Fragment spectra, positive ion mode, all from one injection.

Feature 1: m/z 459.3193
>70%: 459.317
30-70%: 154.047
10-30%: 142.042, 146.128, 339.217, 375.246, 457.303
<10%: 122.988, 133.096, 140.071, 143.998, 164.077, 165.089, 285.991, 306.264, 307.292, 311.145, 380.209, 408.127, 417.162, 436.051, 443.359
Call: By mass alone: 146.128 C6H16N3O+, 133.096 C5H13N2O2+. No confident formula. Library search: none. tR 6.5 min.

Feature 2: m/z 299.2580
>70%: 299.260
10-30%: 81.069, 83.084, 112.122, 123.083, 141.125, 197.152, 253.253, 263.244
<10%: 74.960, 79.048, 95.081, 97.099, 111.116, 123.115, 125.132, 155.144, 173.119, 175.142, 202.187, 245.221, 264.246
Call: The ion is C18H35O3+. tR 6.5 min.

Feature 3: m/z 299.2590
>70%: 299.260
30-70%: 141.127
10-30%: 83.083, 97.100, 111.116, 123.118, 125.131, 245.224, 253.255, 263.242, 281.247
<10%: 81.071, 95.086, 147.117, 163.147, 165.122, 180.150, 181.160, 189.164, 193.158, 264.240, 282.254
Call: Likely formula C18H34O3 ([M+H]+, ion C18H35O3+). tR 6.5 min.
Peak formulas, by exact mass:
- 81.071: C6H9+
- 95.086: C7H11+
- 97.100: C7H13+
- 111.116: C8H15+
- 125.131: C9H17+
- 141.127: C9H17O+
- 147.117: C11H15+
- 163.147: C12H19+
- 181.160: C12H21O+
- 281.247: C18H33O2+ (loss of H2O)
- 299.260: C18H35O3+ (precursor)
Chance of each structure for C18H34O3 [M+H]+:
- 10-Oxooctadecanoic acid, CCCCCCCCC(=O)CCCCCCCCC(=O)O (25%)
- FA 18:1+1O, CCCCCCCCC1OC1CCCCCCCC(=O)O (5%)
- not listed (70%)

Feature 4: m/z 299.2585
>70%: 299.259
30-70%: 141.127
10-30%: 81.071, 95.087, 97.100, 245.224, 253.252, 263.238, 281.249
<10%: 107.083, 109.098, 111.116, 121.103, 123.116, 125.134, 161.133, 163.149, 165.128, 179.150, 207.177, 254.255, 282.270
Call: Likely formula C18H34O3 ([M+H]+, ion C18H35O3+). tR 6.5 min.
Peak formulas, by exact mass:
- 81.071: C6H9+
- 111.116: C8H15+
- 123.116: C9H15+
- 141.127: C9H17O+
- 161.133: C12H17+
- 163.149: C12H19+
- 253.252: C17H33O+ (loss of CH2O2)
- 263.238: C18H31O+ (loss of 2 H2O)
- 281.249: C18H33O2+ (loss of H2O)
- 299.259: C18H35O3+ (precursor)
Chance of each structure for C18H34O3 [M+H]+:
- 10-Oxooctadecanoic acid, CCCCCCCCC(=O)CCCCCCCCC(=O)O (26%)
- FA 18:1+1O, CCCCCCCCC1OC1CCCCCCCC(=O)O (5%)
- not listed (69%)

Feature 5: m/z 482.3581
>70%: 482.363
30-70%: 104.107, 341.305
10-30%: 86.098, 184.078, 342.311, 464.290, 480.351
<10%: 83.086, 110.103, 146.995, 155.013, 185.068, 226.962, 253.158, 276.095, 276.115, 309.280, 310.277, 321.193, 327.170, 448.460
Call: The ion is C24H53NO6P+. A better scan would help confirm this. tR 6.5 min.

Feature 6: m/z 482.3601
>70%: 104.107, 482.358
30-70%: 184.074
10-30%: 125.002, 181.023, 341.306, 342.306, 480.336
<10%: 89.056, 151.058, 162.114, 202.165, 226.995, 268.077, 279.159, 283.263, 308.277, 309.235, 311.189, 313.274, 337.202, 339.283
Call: Likely the lipid LPC O-16:0 (C24H52NO6P, [M+H]+). A better scan would help confirm this. tR 6.6 min.
Peak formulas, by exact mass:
- 104.107: C5H14NO+
- 162.114: C7H16NO3+
- 184.074: C5H15NO4P+
- 283.263: C18H35O2+
- 313.274: C19H37O3+
- 341.306: C21H41O3+
- 482.358: C24H53NO6P+ (precursor)

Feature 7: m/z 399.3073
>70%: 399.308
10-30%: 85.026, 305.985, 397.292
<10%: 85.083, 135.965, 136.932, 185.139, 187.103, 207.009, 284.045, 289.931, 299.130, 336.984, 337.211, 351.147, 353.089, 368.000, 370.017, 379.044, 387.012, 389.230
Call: Ion formula probably C21H44NaO5+. This ion alone may not settle the call. tR 6.6 min.

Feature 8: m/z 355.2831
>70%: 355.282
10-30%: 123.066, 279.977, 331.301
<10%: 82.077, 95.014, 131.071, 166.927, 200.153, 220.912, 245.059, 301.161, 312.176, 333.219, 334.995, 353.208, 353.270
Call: Ion formula probably C21H39O4+. A better scan would help confirm this. tR 6.6 min.

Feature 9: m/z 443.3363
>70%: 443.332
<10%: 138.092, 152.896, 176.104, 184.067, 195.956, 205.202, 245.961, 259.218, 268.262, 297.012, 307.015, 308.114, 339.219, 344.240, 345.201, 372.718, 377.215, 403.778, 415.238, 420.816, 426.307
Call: Ion formula probably C23H48NaO6+. This ion alone may not settle the call. tR 6.6 min.

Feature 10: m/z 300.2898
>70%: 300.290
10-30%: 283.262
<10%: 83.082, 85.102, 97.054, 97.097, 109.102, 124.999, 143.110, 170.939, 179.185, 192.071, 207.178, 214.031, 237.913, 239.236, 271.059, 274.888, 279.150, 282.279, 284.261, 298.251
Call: Likely formula C18H37NO2 ([M+H]+, ion C18H38NO2+). tR 6.6 min.
Peak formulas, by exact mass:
- 85.102: C6H13+
- 109.102: C8H13+
- 239.236: C16H31O+ (loss of C2H7NO)
- 282.279: C18H36NO+ (loss of H2O)
- 283.262: C18H35O2+ (loss of NH3)
- 284.261: C17H34NO2+ (loss of CH4)
- 300.290: C18H38NO2+ (precursor)
Chance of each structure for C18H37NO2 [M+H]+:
- Palmitoylethanolamide, CCCCCCCCCCCCCCCC(=O)NCCO (10%)
- N-(3-hydroxypropyl)pentadecanamide, CCCCCCCCCCCCCCC(=O)NCCCO (3%)
- not listed (87%)

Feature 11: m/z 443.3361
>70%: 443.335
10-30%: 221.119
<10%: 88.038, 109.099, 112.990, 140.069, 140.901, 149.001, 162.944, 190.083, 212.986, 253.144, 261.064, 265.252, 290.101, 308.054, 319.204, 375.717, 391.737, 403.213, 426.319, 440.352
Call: Ion formula probably C23H48NaO6+. This ion alone may not settle the call. tR 6.6 min.

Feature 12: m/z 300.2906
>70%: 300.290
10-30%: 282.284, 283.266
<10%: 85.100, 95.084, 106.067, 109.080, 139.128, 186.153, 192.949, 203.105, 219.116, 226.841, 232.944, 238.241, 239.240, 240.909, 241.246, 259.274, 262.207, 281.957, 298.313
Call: The ion is C18H38NO2+. A better scan would help confirm this. tR 6.6 min.

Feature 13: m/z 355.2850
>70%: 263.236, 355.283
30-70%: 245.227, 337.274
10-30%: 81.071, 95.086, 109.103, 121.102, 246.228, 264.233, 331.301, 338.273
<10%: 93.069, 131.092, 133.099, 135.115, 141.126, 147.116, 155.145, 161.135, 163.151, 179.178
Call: Likely the lipid MG 18:2 (C21H38O4, [M+H]+). tR 6.7 min.
Peak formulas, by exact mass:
- 81.071: C6H9+
- 93.069: C7H9+
- 95.086: C7H11+
- 121.102: C9H13+
- 141.126: C9H17O+
- 147.116: C11H15+
- 245.227: C18H29+
- 263.236: C18H31O+ (loss of C3H8O3)
- 337.274: C21H37O3+ (loss of H2O)
- 355.283: C21H39O4+ (precursor)

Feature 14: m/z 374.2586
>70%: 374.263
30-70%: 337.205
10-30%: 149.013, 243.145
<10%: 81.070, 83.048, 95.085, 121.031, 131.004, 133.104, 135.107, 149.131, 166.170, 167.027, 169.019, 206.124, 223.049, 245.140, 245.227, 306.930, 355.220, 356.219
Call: By mass alone: 95.085 C7H11+, 81.070 C6H9+. No confident formula. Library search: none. tR 6.7 min.

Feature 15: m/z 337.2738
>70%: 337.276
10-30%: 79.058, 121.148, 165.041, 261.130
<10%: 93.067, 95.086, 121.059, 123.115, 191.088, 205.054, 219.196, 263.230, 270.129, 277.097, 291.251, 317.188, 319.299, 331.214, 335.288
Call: The ion is C21H37O3+. A better scan would help confirm this. tR 6.7 min.

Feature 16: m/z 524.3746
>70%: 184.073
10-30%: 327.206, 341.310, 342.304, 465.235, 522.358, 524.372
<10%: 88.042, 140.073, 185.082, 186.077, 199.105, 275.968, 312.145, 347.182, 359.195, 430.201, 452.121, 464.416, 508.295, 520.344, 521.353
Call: The ion is C26H55NO7P+. A better scan would help confirm this. tR 6.7 min.
Peak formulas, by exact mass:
- 184.073: C5H15NO4P+
- 185.082: C9H13O4+
- 524.372: C26H55NO7P+ (precursor)

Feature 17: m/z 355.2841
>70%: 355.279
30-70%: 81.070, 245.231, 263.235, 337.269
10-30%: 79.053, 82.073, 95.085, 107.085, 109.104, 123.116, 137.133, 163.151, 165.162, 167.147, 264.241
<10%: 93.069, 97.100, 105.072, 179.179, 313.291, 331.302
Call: By mass alone: 137.133 C10H17+, 123.116 C9H15+, 107.085 C8H11+, 97.100 C7H13+, 95.085 C7H11+, 81.070 C6H9+. No confident formula. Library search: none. tR 6.8 min.

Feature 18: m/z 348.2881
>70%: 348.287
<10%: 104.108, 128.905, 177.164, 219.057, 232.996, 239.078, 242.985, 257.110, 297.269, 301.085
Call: Ion formula probably C22H38NO2+. A better scan would help confirm this. tR 6.8 min.

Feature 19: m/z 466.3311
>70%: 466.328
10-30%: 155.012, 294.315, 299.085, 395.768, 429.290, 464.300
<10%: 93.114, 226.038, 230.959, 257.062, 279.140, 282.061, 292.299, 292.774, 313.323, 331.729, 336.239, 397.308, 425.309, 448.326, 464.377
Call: Ion formula probably C23H49NO6P+. A better scan would help confirm this. tR 6.9 min.

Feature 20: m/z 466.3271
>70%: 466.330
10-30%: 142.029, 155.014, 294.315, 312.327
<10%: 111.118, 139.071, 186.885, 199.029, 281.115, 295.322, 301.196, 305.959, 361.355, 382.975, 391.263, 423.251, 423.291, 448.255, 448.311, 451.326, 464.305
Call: The ion is C23H49NO6P+. A better scan would help confirm this. tR 6.9 min.

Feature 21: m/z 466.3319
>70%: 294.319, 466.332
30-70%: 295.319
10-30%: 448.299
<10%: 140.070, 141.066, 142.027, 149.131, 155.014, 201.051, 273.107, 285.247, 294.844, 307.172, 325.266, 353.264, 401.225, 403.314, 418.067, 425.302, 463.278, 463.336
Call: The ion is C23H49NO6P+. A better scan would help confirm this. tR 6.9 min.

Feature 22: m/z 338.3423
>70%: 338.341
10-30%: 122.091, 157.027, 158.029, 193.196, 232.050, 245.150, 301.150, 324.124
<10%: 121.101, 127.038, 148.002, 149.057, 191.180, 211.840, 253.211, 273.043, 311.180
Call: Ion formula probably C22H44NO+. A better scan would help confirm this. tR 7.0 min.

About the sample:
Organism or sample type: Homo sapiens
MS platform: impact
Material: feces
Extract: ethanol-water (9:1)
Method: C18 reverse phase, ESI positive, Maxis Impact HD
Time: day 18
Clinical group: healthy
Title: Malawi Legume Study
